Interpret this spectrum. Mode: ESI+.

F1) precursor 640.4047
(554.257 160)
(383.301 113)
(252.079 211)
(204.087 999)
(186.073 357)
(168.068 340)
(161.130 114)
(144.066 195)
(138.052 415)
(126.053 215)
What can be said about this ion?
Best ion formula, uncertain: C34H58NO10+. Elutes at 4.3 min.
Assigned peaks: 144.066: C6H10NO3+ | 161.130: C12H17+ | 204.087: C8H14NO5+ | 252.079: C19H10N+

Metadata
Source given for the study: animalia
Instrument: maXis
Preparation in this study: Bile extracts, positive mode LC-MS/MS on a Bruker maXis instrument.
Material: bile
Method: positive mode LC-MS/MS, maXis
Dataset: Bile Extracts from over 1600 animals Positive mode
